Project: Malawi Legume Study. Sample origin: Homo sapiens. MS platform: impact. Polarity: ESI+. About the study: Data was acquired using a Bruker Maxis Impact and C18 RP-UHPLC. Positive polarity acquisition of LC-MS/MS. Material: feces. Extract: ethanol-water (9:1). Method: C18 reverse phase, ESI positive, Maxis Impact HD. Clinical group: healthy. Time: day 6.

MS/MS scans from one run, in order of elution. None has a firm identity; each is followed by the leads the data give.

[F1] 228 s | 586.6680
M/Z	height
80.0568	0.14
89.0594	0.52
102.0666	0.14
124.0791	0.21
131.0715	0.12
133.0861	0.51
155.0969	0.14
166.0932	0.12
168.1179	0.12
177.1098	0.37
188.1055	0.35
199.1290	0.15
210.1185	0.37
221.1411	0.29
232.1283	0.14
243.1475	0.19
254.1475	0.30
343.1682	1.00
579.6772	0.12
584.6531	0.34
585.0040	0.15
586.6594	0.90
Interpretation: Low-mass fragments fit 89.0594 C4H9O2+. No formula scored well. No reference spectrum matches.

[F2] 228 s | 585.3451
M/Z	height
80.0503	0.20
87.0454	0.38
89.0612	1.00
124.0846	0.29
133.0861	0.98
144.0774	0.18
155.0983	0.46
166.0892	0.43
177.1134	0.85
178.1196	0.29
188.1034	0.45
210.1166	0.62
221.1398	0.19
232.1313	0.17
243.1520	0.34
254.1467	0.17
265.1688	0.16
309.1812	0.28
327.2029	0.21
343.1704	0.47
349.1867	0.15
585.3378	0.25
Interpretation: Tentative composition C27H53O13+. A better scan would help confirm this. Some main peaks are unassigned, so the spectrum may be mixed.

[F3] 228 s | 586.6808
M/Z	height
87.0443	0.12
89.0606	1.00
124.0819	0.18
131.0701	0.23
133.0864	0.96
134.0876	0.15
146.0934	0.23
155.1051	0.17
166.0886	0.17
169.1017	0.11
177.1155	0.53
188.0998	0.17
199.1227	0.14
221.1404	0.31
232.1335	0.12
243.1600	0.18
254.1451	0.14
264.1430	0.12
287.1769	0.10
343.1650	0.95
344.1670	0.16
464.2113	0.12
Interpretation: Low-mass fragments fit 169.1017 C13H13+, 89.0606 C4H9O2+, 87.0443 C4H7O2+. No formula scored well. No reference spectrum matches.

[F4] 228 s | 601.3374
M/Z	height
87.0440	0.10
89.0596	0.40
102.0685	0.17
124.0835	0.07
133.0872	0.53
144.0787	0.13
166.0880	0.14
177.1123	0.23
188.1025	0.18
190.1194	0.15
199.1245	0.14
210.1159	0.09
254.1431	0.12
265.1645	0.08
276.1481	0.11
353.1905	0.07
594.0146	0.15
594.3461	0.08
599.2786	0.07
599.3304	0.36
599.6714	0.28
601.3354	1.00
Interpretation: Low-mass fragments fit 89.0596 C4H9O2+, 87.0440 C4H7O2+. No formula scored well. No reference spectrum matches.

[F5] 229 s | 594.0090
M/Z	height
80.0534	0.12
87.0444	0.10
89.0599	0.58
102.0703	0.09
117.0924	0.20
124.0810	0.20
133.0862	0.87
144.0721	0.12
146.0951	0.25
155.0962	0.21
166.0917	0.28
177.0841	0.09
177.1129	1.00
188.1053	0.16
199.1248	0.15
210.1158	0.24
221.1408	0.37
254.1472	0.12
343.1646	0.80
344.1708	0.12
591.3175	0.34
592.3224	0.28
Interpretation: Low-mass fragments fit 89.0599 C4H9O2+, 87.0444 C4H7O2+. No formula scored well. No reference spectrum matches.

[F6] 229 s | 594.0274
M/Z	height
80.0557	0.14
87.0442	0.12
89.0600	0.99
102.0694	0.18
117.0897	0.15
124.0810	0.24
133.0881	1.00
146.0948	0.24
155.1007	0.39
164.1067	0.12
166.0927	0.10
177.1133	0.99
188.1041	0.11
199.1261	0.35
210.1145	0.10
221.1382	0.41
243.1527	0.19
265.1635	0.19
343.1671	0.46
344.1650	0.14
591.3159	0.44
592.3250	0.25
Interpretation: Low-mass fragments fit 89.0600 C4H9O2+, 87.0442 C4H7O2+. No formula scored well. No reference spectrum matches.

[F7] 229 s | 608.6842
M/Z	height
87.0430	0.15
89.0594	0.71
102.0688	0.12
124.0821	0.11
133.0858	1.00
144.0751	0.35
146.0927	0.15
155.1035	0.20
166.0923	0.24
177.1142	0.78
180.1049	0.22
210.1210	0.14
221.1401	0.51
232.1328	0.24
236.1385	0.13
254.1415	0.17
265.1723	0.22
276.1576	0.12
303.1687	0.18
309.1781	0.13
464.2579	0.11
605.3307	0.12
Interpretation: Low-mass fragments fit 89.0594 C4H9O2+, 87.0430 C4H7O2+. No formula scored well. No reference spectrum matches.

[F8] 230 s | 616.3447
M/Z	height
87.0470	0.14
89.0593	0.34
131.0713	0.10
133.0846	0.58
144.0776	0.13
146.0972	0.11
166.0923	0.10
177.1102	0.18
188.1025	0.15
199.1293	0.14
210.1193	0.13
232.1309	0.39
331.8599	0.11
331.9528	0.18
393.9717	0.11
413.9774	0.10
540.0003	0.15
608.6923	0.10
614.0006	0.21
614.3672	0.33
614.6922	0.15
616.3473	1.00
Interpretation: Tentative composition C35H46N5O5+. A better scan would help confirm this.
Ranked candidates for C35H45N5O5 [M+H]+: CCC(C)C(C(=O)NC(Cc1ccccc1)C(=O)N1CCC2Oc3ccc(cc3)C=CNC(=O)C3CCCN3C(=O)C21)N(C)C 0.21 | something else 0.79
Peak assignments: 131.0713 C6H11O3+ | 144.0776 C5H10N3O2+ | 146.0972 C10H12N+ | 188.1025 C7H14N3O3+ | 210.1193 C5H16N5O4+ | 616.3473 precursor

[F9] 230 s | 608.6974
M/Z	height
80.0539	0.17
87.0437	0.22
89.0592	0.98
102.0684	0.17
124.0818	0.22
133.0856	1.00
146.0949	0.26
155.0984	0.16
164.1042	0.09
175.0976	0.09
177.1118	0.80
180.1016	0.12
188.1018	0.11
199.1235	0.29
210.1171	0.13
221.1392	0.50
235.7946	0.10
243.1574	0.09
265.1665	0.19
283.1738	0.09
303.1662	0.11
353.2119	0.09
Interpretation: Low-mass fragments fit 89.0592 C4H9O2+, 87.0437 C4H7O2+. No formula scored well. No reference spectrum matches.

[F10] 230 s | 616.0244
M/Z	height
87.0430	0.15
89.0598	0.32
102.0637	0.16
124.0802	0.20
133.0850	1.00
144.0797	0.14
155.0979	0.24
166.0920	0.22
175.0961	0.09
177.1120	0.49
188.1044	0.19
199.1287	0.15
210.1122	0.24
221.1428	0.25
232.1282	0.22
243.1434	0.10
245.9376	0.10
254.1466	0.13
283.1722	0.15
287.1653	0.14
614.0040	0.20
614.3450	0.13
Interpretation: Low-mass fragments fit 89.0598 C4H9O2+, 87.0430 C4H7O2+. No formula scored well. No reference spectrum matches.

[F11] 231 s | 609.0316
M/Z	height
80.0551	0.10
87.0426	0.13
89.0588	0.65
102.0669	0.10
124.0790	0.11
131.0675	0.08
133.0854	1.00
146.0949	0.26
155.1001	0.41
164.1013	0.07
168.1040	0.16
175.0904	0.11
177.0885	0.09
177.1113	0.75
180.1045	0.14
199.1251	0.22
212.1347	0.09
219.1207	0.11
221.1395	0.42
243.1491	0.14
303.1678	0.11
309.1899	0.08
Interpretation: Low-mass fragments fit 89.0588 C4H9O2+. No formula scored well. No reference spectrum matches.

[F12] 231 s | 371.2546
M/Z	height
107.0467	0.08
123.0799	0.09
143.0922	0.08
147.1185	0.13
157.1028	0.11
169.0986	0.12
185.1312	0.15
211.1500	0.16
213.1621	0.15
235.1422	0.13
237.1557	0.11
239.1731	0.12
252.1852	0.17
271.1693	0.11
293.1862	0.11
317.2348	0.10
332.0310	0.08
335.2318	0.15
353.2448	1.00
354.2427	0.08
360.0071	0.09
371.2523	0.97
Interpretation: Tentative composition C19H35N2O5+.
Peak assignments: 123.0799 C8H11O+ | 185.1312 C14H17+ | 271.1693 C18H23O2+ | 293.1862 C16H25N2O3+ | 317.2348 C17H33O5+ | 335.2318 C19H31N2O3+ | 353.2448 C19H33N2O4+ | 371.2523 precursor

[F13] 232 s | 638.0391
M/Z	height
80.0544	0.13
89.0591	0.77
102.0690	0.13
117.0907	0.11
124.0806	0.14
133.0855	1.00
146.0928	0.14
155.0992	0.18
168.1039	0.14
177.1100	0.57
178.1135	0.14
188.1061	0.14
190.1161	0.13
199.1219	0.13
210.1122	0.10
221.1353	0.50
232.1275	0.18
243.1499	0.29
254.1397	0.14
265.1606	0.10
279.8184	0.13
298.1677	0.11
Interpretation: Low-mass fragments fit 89.0591 C4H9O2+. No formula scored well. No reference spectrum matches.

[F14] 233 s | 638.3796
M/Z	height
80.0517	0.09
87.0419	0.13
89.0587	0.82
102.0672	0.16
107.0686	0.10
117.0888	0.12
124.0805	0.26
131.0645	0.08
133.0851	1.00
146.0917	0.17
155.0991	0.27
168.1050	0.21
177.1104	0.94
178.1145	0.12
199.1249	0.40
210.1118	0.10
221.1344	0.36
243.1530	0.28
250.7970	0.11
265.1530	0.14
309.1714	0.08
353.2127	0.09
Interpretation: Low-mass fragments fit 146.0917 C5H12N3O2+, 89.0587 C4H9O2+. No formula scored well. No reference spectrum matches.

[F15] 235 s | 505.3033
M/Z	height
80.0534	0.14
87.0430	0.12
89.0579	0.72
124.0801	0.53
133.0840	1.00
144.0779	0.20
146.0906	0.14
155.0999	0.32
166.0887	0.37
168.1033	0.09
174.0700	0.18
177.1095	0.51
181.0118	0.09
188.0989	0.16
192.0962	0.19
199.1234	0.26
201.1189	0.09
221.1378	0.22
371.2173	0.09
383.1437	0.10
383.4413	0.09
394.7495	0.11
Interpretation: Low-mass fragments fit 168.1033 C9H14NO2+, 87.0430 C4H7O2+. No formula scored well. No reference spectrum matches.

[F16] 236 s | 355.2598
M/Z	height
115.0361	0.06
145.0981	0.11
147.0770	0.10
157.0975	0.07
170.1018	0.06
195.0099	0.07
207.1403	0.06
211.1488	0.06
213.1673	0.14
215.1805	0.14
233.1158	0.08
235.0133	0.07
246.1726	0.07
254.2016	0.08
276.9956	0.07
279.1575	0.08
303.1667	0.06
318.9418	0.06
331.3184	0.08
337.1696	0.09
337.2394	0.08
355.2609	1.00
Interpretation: Tentative composition C22H36NaO2+. A better scan would help confirm this.

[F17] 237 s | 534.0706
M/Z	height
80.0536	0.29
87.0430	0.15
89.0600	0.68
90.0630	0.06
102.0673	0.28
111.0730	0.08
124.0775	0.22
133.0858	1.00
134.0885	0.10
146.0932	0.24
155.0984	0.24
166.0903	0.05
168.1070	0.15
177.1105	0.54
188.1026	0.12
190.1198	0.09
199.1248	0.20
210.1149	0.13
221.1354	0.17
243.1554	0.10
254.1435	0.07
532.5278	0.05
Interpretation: Low-mass fragments fit 89.0600 C4H9O2+, 87.0430 C4H7O2+. No formula scored well. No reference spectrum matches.

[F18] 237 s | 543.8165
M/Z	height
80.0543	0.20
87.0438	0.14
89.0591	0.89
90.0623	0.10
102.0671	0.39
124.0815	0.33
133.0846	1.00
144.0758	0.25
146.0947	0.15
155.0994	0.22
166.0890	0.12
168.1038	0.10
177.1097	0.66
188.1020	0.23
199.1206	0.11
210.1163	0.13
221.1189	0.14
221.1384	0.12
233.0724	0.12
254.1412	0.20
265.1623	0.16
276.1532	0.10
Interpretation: Low-mass fragments fit 144.0758 C5H10N3O2+, 89.0591 C4H9O2+, 87.0438 C4H7O2+. No formula scored well. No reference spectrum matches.

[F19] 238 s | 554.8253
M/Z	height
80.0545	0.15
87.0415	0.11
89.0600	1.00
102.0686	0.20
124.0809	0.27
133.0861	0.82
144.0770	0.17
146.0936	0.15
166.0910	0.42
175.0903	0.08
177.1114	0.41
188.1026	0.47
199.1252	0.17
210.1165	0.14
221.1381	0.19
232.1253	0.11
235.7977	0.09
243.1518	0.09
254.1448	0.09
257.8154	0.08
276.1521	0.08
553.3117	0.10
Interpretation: Low-mass fragments fit 89.0600 C4H9O2+. No formula scored well. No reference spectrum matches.

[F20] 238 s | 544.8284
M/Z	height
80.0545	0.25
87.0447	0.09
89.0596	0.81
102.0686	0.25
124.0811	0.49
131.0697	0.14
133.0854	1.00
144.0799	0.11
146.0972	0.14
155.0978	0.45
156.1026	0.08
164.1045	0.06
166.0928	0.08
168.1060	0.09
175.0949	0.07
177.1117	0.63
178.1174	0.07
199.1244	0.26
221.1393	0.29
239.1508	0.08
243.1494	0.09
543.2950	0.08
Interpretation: Low-mass fragments fit 146.0972 C10H12N+, 89.0596 C4H9O2+, 87.0447 C4H7O2+. No formula scored well. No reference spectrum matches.

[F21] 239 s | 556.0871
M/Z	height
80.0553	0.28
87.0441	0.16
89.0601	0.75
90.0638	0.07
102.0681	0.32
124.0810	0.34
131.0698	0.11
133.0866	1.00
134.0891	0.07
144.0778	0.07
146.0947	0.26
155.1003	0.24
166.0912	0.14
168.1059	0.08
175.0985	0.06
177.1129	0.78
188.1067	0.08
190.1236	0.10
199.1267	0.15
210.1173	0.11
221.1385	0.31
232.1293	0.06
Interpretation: Low-mass fragments fit 89.0601 C4H9O2+, 87.0441 C4H7O2+. No formula scored well. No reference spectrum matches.

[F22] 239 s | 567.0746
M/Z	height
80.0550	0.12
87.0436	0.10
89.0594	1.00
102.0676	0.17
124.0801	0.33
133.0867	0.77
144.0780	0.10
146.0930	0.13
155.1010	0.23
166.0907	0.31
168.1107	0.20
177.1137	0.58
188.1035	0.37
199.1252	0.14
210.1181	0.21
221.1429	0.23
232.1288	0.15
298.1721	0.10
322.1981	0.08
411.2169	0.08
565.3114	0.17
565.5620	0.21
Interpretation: Low-mass fragments fit 89.0594 C4H9O2+, 87.0436 C4H7O2+. No formula scored well. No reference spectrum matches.
